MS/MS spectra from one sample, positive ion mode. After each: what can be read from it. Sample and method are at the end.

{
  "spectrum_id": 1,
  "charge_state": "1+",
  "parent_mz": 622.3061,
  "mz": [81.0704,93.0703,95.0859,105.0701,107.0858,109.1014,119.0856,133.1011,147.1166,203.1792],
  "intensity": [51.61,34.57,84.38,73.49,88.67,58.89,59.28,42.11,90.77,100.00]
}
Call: Tentative composition C28H48NO14+. Estimated probability 0.58. Elutes at 4.1 min.
Peaks:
203.1792 C15H23+
147.1166 C11H15+
133.1011 C10H13+
119.0856 C9H11+
109.1014 C8H13+
107.0858 C8H11+
105.0701 C8H9+
95.0859 C7H11+
93.0703 C7H9+
81.0704 C6H9+

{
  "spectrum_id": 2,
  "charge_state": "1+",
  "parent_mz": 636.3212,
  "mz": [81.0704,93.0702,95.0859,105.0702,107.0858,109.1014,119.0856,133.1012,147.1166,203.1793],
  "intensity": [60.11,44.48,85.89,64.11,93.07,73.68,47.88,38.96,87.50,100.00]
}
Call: C29H50NO14+; most likely C29H46O14 as [M+NH4]+. No structure assigned. Estimated probability 0.78. Elutes at 4.1 min.
Peaks:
203.1793 C15H23+
147.1166 C11H15+
133.1012 C10H13+
119.0856 C9H11+
109.1014 C8H13+
107.0858 C8H11+
105.0702 C8H9+
95.0859 C7H11+
93.0702 C7H9+
81.0704 C6H9+

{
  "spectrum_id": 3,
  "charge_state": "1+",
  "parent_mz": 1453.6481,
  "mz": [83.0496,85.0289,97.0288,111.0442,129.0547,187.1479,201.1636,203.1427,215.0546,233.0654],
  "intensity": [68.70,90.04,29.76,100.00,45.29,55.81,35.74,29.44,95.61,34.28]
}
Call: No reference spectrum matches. Formula: undetermined. Low-mass fragments fit 129.0547 C6H9O3+, 111.0442 C6H7O2+, 97.0288 C5H5O2+, 85.0289 C4H5O2+, 83.0496 C5H7O+. Elutes at 3.9 min.

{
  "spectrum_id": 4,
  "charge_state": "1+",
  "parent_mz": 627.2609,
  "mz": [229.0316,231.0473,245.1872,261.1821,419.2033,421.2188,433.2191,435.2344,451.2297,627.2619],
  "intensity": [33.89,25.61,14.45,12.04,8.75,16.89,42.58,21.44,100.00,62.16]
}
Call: Tentative composition C28H44NaO14+. Another ion of the same compound would help confirm this. Estimated probability 0.76. Elutes at 3.9 min.
Peaks:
627.2619 precursor
451.2297 C22H36NaO8+
435.2344 C22H36NaO7+
433.2191 C22H34NaO7+
421.2188 C21H34NaO7+
419.2033 C21H32NaO7+
261.1821 C15H26NaO2+
245.1872 C15H26NaO+
231.0473 C7H12NaO7+
229.0316 C7H10NaO7+

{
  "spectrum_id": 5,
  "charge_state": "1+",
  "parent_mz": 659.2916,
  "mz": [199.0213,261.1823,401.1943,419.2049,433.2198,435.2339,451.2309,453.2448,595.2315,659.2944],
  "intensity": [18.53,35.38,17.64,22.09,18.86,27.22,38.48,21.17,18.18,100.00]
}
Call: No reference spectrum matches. Formula: undetermined. Elutes at 4.0 min.

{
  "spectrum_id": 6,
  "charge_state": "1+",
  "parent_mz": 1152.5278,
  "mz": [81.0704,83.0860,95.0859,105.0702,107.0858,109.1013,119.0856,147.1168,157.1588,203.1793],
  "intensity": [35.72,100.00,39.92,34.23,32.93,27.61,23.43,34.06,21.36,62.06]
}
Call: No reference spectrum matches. Formula: undetermined. Low-mass fragments fit 157.1588 C10H21O+, 147.1168 C11H15+, 119.0856 C9H11+, 109.1013 C8H13+, 107.0858 C8H11+, 105.0702 C8H9+, 95.0859 C7H11+, 83.0860 C6H11+, 81.0704 C6H9+. Elutes at 4.1 min.

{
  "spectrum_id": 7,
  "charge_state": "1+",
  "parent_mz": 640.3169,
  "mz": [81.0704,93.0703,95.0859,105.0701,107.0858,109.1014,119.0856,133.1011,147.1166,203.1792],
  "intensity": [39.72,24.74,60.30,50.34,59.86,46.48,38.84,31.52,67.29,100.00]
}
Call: C28H50NO15+; most likely C28H46O15 as [M+NH4]+. No structure assigned. Another ion of the same compound would help confirm this. Estimated probability 0.72. Elutes at 3.9 min.
Peaks:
203.1792 C15H23+
147.1166 C11H15+
133.1011 C10H13+
119.0856 C9H11+
109.1014 C8H13+
107.0858 C8H11+
105.0701 C8H9+
95.0859 C7H11+
93.0703 C7H9+
81.0704 C6H9+

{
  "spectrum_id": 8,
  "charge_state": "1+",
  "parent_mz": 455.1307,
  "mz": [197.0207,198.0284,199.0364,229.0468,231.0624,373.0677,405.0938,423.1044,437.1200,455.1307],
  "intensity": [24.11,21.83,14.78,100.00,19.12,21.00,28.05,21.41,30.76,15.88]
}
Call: Tentative composition C22H24NaO9+. Estimated probability 0.66. Elutes at 4.1 min.
Peaks:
455.1307 precursor
437.1200 C22H22NaO8+ (H2O lost)
423.1044 C21H20NaO8+ (CH4O lost)
231.0624 C11H12NaO4+
229.0468 C11H10NaO4+
199.0364 C10H8NaO3+
198.0284 C10H7NaO3+•
197.0207 C10H6NaO3+

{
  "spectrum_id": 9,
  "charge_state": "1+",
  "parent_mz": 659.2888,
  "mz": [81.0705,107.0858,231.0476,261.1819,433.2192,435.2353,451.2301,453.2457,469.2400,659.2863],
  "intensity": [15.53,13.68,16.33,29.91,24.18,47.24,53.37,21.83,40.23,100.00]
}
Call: Tentative composition C29H48NaO15+. Another ion of the same compound would help confirm this. Estimated probability 0.65. Elutes at 4.0 min.
Peaks:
659.2863 precursor
469.2400 C22H38NaO9+
453.2457 C22H38NaO8+
451.2301 C22H36NaO8+
435.2353 C22H36NaO7+
433.2192 C22H34NaO7+
261.1819 C15H26NaO2+
231.0476 C7H12NaO7+
107.0858 C8H11+
81.0705 C6H9+

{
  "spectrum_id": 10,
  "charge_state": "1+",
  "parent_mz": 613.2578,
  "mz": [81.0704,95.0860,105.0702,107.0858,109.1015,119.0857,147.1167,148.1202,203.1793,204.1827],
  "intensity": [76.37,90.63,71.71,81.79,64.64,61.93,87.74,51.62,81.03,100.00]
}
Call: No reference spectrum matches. Formula: undetermined. Low-mass fragments fit 147.1167 C11H15+, 119.0857 C9H11+, 109.1015 C8H13+, 107.0858 C8H11+, 105.0702 C8H9+, 95.0860 C7H11+, 81.0704 C6H9+. Elutes at 4.0 min.

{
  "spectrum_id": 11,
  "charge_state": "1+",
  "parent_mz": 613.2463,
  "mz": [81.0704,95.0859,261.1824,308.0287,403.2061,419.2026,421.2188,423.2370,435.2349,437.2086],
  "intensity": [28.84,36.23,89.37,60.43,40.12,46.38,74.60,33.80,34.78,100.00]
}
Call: Tentative composition C27H42NaO14+. Estimated probability 0.59. Elutes at 4.0 min.
Peaks:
435.2349 C22H36NaO7+
421.2188 C21H34NaO7+
261.1824 C15H26NaO2+
95.0859 C7H11+
81.0704 C6H9+

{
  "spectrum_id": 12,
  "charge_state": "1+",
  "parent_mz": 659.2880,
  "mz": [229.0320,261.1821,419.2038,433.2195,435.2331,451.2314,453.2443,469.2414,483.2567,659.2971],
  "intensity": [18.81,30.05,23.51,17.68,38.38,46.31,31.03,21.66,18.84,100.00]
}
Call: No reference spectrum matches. Formula: undetermined. Mass differences fit C6H8O6 to 483.2567. Elutes at 4.0 min.

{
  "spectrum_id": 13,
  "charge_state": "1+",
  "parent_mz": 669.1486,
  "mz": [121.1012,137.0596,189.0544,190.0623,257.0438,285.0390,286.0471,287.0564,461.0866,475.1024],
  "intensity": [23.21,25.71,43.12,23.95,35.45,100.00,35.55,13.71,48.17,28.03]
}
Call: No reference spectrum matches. Formula: undetermined. Low-mass fragments fit 121.1012 C9H13+. Elutes at 4.0 min.

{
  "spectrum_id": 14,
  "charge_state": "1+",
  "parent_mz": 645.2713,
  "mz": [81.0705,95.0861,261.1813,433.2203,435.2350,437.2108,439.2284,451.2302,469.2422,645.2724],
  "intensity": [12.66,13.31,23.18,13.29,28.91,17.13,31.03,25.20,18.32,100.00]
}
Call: C28H46NaO15+; most likely C28H46O15 as [M+Na]+. No structure assigned. Estimated probability 0.77. Elutes at 4.0 min.
Peaks:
645.2724 precursor
469.2422 C22H38NaO9+
451.2302 C22H36NaO8+
435.2350 C22H36NaO7+
433.2203 C22H34NaO7+
95.0861 C7H11+
81.0705 C6H9+

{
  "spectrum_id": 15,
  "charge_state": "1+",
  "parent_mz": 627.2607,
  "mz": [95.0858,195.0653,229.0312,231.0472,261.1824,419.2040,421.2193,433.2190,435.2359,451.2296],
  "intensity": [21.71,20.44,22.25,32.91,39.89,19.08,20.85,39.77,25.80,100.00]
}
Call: Tentative composition C28H44NaO14+. Another ion of the same compound would help confirm this. Estimated probability 0.56. Elutes at 4.0 min.
Peaks:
451.2296 C22H36NaO8+
435.2359 C22H36NaO7+
433.2190 C22H34NaO7+
421.2193 C21H34NaO7+
419.2040 C21H32NaO7+
261.1824 C15H26NaO2+
231.0472 C7H12NaO7+
229.0312 C7H10NaO7+
195.0653 C10H11O4+
95.0858 C7H11+

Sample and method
Source: Stachytarpheta cayennensis
Mass spectrometer: Q Exactive
Extract: methanol-water (4:1)
Method: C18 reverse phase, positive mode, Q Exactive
Material: plant
Latitude and longitude as deposited: 21.59 N, 157.96 W
Title: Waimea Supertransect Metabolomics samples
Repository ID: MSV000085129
